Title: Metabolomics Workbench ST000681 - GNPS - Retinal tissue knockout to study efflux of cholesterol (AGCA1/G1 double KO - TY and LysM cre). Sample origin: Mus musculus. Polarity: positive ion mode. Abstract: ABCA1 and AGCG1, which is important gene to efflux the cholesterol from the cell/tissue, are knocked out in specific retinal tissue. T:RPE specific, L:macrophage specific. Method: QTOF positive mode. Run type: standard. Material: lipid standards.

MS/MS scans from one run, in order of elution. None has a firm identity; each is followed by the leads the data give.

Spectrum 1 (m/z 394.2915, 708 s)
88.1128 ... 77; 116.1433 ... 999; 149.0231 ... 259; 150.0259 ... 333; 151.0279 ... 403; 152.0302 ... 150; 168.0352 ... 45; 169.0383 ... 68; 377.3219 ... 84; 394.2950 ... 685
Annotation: Fragments with one fitting formula: 116.1433 C7H18N+, 88.1128 C5H14N+.

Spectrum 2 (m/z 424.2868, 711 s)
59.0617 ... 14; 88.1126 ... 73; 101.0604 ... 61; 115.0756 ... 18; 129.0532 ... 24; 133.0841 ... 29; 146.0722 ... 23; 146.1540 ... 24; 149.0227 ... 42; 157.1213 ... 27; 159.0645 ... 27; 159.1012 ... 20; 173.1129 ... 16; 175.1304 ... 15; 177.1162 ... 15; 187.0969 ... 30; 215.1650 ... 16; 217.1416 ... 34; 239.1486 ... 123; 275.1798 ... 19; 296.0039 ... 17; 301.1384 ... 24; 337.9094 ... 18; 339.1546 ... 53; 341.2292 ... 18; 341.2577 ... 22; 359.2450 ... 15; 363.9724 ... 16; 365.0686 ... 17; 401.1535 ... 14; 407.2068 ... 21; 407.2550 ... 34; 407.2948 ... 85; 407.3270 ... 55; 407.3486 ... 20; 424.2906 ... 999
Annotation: Fragments with one fitting formula: 146.1540 C8H20NO+, 115.0756 C6H11O2+, 101.0604 C5H9O2+, 88.1126 C5H14N+.

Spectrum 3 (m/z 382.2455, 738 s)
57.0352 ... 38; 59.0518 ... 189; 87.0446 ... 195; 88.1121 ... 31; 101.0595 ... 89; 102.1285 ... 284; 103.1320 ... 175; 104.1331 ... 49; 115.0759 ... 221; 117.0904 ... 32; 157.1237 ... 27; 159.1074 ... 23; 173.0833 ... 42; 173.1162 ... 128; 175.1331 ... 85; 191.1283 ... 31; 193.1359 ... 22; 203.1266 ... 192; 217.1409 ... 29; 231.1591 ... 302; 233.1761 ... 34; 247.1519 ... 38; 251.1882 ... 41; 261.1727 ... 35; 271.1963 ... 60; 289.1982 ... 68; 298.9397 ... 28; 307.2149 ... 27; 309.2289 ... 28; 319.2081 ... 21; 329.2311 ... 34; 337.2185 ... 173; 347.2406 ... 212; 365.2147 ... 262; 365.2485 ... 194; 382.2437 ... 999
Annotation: Fragments with one fitting formula: 115.0759 C6H11O2+, 102.1285 C6H16N+, 88.1121 C5H14N+, 87.0446 C4H7O2+.

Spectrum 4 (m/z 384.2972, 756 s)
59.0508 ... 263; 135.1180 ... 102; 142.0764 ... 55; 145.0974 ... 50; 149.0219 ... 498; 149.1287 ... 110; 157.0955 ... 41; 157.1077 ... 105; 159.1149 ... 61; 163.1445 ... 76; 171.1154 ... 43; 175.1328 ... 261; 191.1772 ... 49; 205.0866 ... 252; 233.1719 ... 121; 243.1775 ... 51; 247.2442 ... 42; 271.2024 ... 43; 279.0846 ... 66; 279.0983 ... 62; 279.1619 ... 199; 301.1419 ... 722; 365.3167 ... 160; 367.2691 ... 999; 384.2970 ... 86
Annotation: Neutral losses: NH3 to 367.2691. Fragments with one fitting formula: 157.1077 C6H13N4O+.

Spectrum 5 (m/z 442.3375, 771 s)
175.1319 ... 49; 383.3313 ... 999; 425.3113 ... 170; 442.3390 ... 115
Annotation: The ion is C21H48NO8+. A better scan would help confirm this. Much of the strong signal is not assigned to this ion.

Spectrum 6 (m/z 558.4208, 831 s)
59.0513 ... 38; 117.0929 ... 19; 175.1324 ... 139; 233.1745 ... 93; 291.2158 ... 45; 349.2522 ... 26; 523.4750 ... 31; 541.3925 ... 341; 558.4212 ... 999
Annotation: [M+NH4]+ of C27H56O10; probably PPG (9), CC(O)COC(C)COC(C)COC(C)COC(C)COC(C)COC(C)COC(C)COC(C)CO or a near isomer.
Possible structures for C27H56O10 [M+NH4]+ (probability): 33% PPG (9), CC(O)COC(C)COC(C)COC(C)COC(C)COC(C)COC(C)COC(C)COC(C)CO; 67% other
Peaks: 175.1324 C9H19O3+; 233.1745 C12H25O4+; 291.2158 C15H31O5+; 541.3925 C27H57O10+ (NH3 lost); 558.4212 C27H60NO10+ precursor

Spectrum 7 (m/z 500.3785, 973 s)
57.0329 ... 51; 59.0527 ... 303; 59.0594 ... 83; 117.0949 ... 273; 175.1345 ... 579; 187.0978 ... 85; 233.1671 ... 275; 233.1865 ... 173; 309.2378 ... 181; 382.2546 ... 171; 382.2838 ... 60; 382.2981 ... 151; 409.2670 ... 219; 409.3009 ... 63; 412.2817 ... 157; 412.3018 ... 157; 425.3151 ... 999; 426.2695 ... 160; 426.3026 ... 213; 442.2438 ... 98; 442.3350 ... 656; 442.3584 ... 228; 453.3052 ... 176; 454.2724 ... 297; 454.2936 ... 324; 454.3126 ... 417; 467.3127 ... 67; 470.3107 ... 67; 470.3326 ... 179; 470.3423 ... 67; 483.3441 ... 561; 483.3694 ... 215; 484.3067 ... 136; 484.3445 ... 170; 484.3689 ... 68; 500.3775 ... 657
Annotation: Tentative composition C24H54NO9+. This spectrum alone may not be enough to confirm it.

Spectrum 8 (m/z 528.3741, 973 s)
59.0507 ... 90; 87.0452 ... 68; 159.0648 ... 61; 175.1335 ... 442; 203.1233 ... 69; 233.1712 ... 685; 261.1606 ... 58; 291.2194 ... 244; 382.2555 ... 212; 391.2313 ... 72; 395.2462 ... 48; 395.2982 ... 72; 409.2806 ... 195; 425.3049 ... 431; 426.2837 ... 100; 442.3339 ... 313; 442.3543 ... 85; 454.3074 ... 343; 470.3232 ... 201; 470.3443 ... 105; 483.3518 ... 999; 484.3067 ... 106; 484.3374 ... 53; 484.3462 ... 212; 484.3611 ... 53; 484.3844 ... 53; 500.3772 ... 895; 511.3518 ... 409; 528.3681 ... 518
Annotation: Neutral losses: CO to 500.3772, CH3NO to 483.3518.
